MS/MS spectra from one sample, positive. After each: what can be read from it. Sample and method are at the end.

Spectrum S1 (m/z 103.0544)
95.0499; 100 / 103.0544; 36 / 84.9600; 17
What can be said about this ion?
Ion formula probably C8H7+. Another ion of the same compound would help confirm this. Much of the strong signal is not assigned to this ion. tR 3.4 min.

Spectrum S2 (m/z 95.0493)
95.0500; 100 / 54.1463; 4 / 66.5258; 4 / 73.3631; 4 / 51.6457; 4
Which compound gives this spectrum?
Ion formula probably C6H7O+. Possibly formed in the source. tR 3.4 min.

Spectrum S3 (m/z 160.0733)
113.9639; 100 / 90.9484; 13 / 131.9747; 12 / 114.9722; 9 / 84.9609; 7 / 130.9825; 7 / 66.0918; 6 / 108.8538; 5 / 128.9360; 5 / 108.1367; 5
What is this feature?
Composition C8H11NNaO+; not identified further. Another ion of the same compound would help confirm this. Much of the strong signal is not assigned to this ion. tR 3.4 min.

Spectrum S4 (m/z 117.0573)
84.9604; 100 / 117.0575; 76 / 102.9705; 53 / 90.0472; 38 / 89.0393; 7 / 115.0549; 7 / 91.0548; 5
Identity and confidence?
Neutral losses: HCN to 90.0472. No confident formula. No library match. tR 4.8 min.

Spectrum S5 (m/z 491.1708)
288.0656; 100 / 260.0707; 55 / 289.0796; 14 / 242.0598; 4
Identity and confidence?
No confident formula. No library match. tR 4.8 min.

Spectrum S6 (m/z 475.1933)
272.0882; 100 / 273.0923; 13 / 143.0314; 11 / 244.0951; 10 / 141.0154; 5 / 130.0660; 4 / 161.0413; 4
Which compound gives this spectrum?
No confident formula. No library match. tR 4.8 min.

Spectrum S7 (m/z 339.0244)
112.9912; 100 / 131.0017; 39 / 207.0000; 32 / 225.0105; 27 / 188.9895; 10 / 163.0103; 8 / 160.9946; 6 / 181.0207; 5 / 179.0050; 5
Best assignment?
Candidate ion formulas, none certain: C14H9F2N2O4S+ (score 0.15, explains 100%). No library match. tR 5.2 min.

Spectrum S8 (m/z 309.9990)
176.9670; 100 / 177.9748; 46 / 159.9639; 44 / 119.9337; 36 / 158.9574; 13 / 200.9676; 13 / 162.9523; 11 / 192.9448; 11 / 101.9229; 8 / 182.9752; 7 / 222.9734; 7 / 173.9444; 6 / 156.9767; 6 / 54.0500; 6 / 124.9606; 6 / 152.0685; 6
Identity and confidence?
Likely inorganic or metal-containing ion. tR 5.2 min.

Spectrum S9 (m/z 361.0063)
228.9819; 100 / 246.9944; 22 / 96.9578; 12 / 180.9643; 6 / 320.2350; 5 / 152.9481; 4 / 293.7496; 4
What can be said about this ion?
Likely inorganic or metal-containing ion. tR 5.2 min.

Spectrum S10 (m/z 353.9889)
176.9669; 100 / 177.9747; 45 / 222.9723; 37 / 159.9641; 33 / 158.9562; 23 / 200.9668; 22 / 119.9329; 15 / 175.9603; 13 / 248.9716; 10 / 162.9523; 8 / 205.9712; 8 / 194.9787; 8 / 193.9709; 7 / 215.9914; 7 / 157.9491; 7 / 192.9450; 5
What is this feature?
Likely inorganic or metal-containing ion. tR 5.2 min.

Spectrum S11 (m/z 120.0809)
103.0545; 100 <C8H7+ (loss of NH3)> / 86.9933; 12 / 120.0815; 12 <C8H10N+ precursor> / 105.0040; 12 / 95.0499; 11 / 91.0548; 11 <C7H7+ (loss of CH3N)> / 104.9640; 8 / 84.9602; 7 / 87.0447; 7 / 66.9537; 7 / 63.9346; 5 / 62.0500; 5 / 64.8941; 5
What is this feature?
Ion formula probably C8H10N+. This spectrum alone may not be enough to confirm it. tR 5.4 min.

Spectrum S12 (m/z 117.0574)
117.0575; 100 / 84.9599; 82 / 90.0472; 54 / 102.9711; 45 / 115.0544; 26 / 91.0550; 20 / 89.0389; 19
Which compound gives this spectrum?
Neutral losses: HCN to 90.0472. By mass alone: 89.0389 C7H5+. No confident formula. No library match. tR 5.6 min.

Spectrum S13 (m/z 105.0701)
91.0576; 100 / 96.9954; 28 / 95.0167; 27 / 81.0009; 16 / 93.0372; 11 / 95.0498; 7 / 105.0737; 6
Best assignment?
Composition C8H9+; not identified further. Possibly formed in the source. Much of the strong signal is not assigned to this ion. tR 5.6 min.

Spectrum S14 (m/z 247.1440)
116.0707; 100 <C5H10NO2+ (loss of C9H9N)> / 144.0809; 90 <C10H10N+ (loss of C4H9NO2)> / 129.0086; 4 / 58.9327; 4
What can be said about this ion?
Ion formula probably C14H19N2O2+. tR 5.7 min.

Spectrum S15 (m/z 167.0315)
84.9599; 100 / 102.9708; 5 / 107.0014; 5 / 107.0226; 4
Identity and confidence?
Ion formula probably C6H8NaO4+. Much of the strong signal is not assigned to this ion. tR 6.1 min.

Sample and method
Instrument: Thermo Fusion
Run details: material: metabolite standards; run type: standard
Dataset: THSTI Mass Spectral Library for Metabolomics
